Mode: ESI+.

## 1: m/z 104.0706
[mass=56.050, intensity=67, id=C3H6N+; mass=56.975, intensity=57; mass=58.066, intensity=1000, id=C3H8N+; mass=60.081, intensity=552, id=C3H10N+; mass=69.034, intensity=280, id=C4H5O+; mass=86.060, intensity=253, id=C4H8NO+; mass=86.097, intensity=88; mass=87.044, intensity=828, id=C4H7O2+; mass=92.005, intensity=74; mass=104.071, intensity=208, id=C4H10NO2+ (precursor)]
Annotation?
Likely formula C4H9NO2 ([M+H]+, ion C4H10NO2+). The spectrum may be mixed. Observed at 15.5 min. CE 53.

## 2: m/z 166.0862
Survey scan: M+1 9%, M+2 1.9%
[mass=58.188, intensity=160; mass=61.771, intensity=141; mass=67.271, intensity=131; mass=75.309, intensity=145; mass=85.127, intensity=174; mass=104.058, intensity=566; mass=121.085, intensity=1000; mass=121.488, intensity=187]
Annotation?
Ion formula probably C9H12NO2+. Much of the strong signal is not assigned to this ion. Observed at 15.4 min. CE 53.

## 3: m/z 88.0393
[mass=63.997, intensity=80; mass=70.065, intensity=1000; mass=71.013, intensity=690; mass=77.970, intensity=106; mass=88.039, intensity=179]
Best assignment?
The ion is C3H6NO2+. The spectrum may be mixed. Observed at 15.9 min. CE 53.

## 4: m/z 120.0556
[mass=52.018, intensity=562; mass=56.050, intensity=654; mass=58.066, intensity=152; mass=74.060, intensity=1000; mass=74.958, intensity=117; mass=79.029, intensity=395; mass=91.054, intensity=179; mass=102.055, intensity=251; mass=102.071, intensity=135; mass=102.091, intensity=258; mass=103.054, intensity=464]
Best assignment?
The ion is C6H6N3+. This scan alone may not settle the call. The spectrum may be mixed. Observed at 14.6 min. CE 53.

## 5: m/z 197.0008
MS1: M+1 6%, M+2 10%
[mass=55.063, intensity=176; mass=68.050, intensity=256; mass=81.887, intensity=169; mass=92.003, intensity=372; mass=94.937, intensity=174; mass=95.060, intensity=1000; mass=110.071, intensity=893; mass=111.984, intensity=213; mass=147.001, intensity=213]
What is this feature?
Reads as inorganic or metal-containing ion. This scan alone may not settle the call. Observed at 15.3 min. CE 53.

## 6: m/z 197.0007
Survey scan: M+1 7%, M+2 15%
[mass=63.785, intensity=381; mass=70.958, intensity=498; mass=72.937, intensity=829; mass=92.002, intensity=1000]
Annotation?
Reads as inorganic or metal-containing ion. This scan alone may not settle the call. Observed at 16.0 min. CE 53.

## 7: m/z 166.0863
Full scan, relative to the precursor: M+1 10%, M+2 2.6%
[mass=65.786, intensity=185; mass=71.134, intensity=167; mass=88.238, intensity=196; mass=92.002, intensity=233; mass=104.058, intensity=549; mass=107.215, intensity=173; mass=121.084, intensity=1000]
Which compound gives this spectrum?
Ion formula probably C9H12NO2+. Much of the strong signal is not assigned to this ion. Observed at 15.8 min. CE 53.

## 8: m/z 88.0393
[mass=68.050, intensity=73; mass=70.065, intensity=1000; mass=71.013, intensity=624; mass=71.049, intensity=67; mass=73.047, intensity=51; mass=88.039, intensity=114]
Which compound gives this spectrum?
The ion is C3H6NO2+. The spectrum may be mixed. Observed at 15.5 min. CE 53.

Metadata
Mass spectrometer: Thermo Q Exactive Orbitrap
Run type: pooled QC
Run details: chromatography: HILIC; Merck SeQuant ZIC-HILIC (150 x 2.1 mm, 5 µm); material: Duodenum
Study: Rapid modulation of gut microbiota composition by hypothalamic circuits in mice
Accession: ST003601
